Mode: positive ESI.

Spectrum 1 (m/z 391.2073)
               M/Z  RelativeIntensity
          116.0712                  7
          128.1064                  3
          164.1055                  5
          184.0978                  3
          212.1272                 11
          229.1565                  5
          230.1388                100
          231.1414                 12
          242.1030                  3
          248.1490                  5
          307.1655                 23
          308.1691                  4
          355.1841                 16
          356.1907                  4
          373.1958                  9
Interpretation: C17H31N2O8+; most likely C17H30N2O8 as [M+H]+. No structure assigned. A better scan would help confirm this. Estimated probability 0.77. Eluted at 63 s.
Fragment ions: 116.0712 C5H10NO2+; 230.1388 C11H20NO4+ (C6H11NO4 lost); 248.1490 C11H22NO5+ (C6H9NO3 lost); 307.1655 C16H23N2O4+ (CH8O4 lost)

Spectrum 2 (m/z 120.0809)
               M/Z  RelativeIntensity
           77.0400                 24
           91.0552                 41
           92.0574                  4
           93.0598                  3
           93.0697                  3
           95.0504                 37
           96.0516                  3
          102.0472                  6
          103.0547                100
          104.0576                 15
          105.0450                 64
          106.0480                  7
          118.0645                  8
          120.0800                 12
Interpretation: Composition C8H10N+; not identified further. A better scan would help confirm this. Estimated probability 0.98. Eluted at 31 s.
Fragment ions: 91.0552 C7H7+ (CH3N lost); 103.0547 C8H7+ (NH3 lost); 120.0800 C8H10N+ (precursor)

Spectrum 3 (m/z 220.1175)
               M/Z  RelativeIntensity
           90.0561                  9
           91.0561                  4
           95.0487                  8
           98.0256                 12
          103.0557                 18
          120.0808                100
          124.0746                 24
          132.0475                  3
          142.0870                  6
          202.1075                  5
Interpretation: [M+H]+ of C9H17NO5; a weak lead is pantothenic acid, CC(C)(CO)C(O)C(=O)NCCC(=O)O or something close to it. A better scan would help confirm this. Estimated probability 0.57. Eluted at 39 s.
Structure candidates for C9H17NO5 [M+H]+, most likely first: pantothenic acid, CC(C)(CO)C(O)C(=O)NCCC(=O)O: 0.35; not listed: 0.65
Fragment ions: 90.0561 C3H8NO2+ (C6H10O3 lost); 95.0487 C6H7O+ (C3H11NO4 lost); 120.0808 C8H10N+ (CH8O5 lost); 142.0870 C7H12NO2+ (C2H6O3 lost); 202.1075 C9H16NO4+ (H2O lost)

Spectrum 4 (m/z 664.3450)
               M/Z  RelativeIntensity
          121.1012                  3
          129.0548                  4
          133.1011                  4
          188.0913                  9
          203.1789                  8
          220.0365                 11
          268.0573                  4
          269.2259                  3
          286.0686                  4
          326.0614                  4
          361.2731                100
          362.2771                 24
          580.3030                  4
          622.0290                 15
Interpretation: C31H55NO12P+; most likely C31H54NO12P as [M+H]+. No structure assigned. Likely class: Glycerophospholipids. Estimated probability 0.89. Eluted at 393 s.
Structure candidates for C31H54NO12P [M+H]+, most likely first: CCCCCC=CCC=CCC=CCC=CCCCC(=O)OC(CO)COP(=O)(O)OCCNCC1(O)OCC(O)C(O)C1O (in silico): 0.15; CCCCCC=CCC=CCC=CCC=CCCCC(=O)OCC(O)COP(=O)(O)OCCNCC1(O)OCC(O)C(O)C1O (in silico): 0.06; not listed: 0.79
Fragment ions: 188.0913 C8H14NO4+; 203.1789 C15H23+; 220.0365 C7H11NO5P+; 361.2731 C23H37O3+

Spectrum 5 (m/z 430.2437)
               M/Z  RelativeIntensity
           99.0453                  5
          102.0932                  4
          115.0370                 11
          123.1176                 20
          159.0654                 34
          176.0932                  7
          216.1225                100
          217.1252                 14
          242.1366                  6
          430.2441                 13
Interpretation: [M+H]+ of C21H35NO8, probably COC(=O)CCC(=O)OCCN1C(C)(C)CC(OC(=O)CCC(=O)OC)CC1(C)C. Likely class: Carboxylic acids and derivatives. Estimated probability 0.78. Eluted at 235 s.
Structure candidates for C21H35NO8 [M+H]+, most likely first: COC(=O)CCC(=O)OCCN1C(C)(C)CC(OC(=O)CCC(=O)OC)CC1(C)C: 0.78; not listed: 0.22
Fragment ions: 123.1176 C9H15+; 159.0654 C7H11O4+ (piece *CCOC(=O)CCC(=O)OC); 216.1225 C10H18NO4+; 430.2441 C21H36NO8+ (precursor)

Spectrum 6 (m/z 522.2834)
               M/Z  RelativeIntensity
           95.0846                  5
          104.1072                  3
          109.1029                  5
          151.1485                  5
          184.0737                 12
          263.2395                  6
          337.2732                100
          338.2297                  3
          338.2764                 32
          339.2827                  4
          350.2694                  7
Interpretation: A weak lead: LPS 18:2, C24H44NO9P, [M+H]+. Estimated probability 0.57. Eluted at 394 s.
Fragment ions: 151.1485 C11H19+; 184.0737 C5H15NO4P+; 337.2732 C21H37O3+ (C3H8NO6P lost); 350.2694 C21H36NO3+ (C3H9O6P lost)

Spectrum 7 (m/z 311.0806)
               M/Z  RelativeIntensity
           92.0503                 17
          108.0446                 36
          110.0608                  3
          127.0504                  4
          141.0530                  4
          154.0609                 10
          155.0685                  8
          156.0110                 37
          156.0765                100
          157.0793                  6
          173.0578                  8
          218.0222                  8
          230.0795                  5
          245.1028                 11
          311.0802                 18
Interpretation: [M+H]+ of C12H14N4O4S, probably Sulfadimethoxine, COc1cc(NS(=O)(=O)c2ccc(N)cc2)nc(OC)n1. Likely class: Benzene and substituted derivatives. Estimated probability 0.79. Eluted at 262 s.
Structure candidates for C12H14N4O4S [M+H]+, most likely first: Sulfadimethoxine, COc1cc(NS(=O)(=O)c2ccc(N)cc2)nc(OC)n1: 0.79; sulphamoprine, COc1cc(OC)nc(NS(=O)(=O)c2ccc(N)cc2)n1: 0.09; Sulfadoxine, COc1ncnc(NS(=O)(=O)c2ccc(N)cc2)c1OC: 0.05; not listed: 0.07
Fragment ions: 92.0503 C6H6N+ (piece *c1ccc(N)cc1); 108.0446 C6H6NO+; 154.0609 C6H8N3O2+ (piece *Nc1cc(OC)nc(OC)n1); 156.0110 C6H6NO2S+ (piece *S(=O)(=O)c1ccc(N)cc1); 156.0765 C6H10N3O2+ (piece *Nc1cc(OC)nc(OC)n1); 245.1028 C12H13N4O2+ (H2O2S lost); 311.0802 C12H15N4O4S+ (precursor)

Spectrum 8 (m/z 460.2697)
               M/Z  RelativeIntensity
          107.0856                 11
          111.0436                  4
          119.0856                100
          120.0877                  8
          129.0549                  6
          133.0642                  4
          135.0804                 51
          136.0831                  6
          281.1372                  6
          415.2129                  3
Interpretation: Tentative composition C26H38NO6+. A better scan would help confirm this. Estimated probability 0.70. Eluted at 378 s.
Fragment ions: 107.0856 C8H11+; 119.0856 C9H11+; 129.0549 C6H9O3+; 133.0642 C9H9O+; 135.0804 C9H11O+

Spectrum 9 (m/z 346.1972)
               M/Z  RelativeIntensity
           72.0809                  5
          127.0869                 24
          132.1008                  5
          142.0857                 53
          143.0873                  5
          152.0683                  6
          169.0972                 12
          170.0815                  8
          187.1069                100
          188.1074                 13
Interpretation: Composition C15H28N3O6+; not identified further. A better scan would help confirm this. Eluted at 174 s.

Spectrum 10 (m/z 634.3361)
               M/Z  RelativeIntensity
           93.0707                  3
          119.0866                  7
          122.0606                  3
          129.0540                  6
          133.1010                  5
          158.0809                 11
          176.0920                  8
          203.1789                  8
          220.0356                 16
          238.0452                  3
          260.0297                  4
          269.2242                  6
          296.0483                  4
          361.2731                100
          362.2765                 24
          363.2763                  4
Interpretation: Tentative composition C30H53NO11P+. Estimated probability 0.54. Eluted at 398 s.
Fragment ions: 119.0866 C9H11+; 129.0540 C6H9O3+; 133.1010 C10H13+; 158.0809 C7H12NO3+; 176.0920 C7H14NO4+; 203.1789 C15H23+; 361.2731 C23H37O3+

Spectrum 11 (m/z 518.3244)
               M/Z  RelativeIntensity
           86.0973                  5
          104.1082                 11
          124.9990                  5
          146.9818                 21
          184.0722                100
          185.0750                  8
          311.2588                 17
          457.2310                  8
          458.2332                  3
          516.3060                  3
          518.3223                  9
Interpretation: Composition C26H49NO7P+; not identified further. A better scan would help confirm this. Eluted at 390 s.

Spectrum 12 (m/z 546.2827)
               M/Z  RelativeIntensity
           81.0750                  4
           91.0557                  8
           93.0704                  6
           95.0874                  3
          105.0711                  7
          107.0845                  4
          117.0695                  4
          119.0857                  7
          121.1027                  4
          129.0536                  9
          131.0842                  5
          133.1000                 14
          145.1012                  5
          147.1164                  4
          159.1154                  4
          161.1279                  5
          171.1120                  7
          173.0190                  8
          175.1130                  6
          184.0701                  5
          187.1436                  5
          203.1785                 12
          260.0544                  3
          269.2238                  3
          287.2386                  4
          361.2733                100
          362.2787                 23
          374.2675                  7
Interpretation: Composition C26H45NO9P+; not identified further. Likely class: Glycerophospholipids. A better scan would help confirm this. Estimated probability 0.98. Eluted at 396 s.
Fragment ions: 93.0704 C7H9+; 117.0695 C9H9+; 119.0857 C9H11+; 145.1012 C11H13+; 175.1130 C12H15O+; 361.2733 C23H37O3+ (C3H8NO6P lost)

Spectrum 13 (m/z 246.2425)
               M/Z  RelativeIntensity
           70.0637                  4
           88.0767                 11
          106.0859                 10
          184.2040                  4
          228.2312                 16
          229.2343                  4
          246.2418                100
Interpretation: Composition C14H32NO2+; not identified further. A better scan would help confirm this. Eluted at 304 s.

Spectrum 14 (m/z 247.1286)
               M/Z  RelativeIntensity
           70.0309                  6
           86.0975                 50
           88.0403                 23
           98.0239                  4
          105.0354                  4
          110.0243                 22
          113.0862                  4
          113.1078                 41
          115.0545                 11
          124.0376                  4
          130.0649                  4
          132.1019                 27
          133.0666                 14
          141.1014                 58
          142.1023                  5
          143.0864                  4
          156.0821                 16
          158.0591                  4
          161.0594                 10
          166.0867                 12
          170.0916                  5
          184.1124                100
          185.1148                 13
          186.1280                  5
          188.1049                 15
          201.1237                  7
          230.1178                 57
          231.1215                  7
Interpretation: Composition C10H19N2O5+; not identified further. Eluted at 42 s.

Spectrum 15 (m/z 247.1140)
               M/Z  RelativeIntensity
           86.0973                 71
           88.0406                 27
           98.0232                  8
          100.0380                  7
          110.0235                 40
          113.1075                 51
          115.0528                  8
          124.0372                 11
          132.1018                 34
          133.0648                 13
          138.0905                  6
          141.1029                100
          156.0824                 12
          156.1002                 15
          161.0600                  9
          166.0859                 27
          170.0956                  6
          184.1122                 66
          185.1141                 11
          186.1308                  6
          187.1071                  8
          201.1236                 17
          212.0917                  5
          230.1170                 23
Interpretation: Formula: undetermined. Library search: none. Eluted at 42 s.

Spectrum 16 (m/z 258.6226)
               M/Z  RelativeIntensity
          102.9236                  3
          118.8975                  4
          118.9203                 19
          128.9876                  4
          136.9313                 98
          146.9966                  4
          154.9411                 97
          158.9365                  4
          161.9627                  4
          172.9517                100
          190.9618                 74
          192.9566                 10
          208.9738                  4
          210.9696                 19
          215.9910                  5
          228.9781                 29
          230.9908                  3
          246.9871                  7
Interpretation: Likely inorganic or metal-containing ion. Estimated probability 0.80. Eluted at 400 s.

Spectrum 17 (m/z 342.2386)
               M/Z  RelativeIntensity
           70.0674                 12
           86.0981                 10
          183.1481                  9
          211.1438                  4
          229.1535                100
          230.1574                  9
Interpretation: Composition C17H32N3O4+; not identified further. A better scan would help confirm this. Eluted at 210 s.

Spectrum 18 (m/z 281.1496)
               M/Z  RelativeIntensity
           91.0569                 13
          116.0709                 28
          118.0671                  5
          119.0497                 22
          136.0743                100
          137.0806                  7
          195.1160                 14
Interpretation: Composition C14H21N2O4+; not identified further. A better scan would help confirm this. Eluted at 41 s.

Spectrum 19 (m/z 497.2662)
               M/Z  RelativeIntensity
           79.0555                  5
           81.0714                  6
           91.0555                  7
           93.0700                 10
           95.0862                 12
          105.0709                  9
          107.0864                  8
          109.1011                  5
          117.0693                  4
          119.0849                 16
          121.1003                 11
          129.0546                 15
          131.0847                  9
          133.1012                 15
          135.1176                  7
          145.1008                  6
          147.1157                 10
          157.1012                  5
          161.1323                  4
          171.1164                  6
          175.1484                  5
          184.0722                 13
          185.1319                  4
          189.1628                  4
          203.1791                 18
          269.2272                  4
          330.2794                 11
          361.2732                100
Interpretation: Small ions: 157.1012 C12H13+, 145.1008 C11H13+, 135.1176 C10H15+, 133.1012 C10H13+, 129.0546 C6H9O3+, 109.1011 C8H13+, 95.0862 C7H11+, 93.0700 C7H9+. Formula: undetermined. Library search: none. Eluted at 402 s.

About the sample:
Source given for the study: food metagenome
Mass spectrometer: maXis
Run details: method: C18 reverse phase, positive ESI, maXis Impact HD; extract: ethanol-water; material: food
Title: GFOP - Food - Plate1-26;28
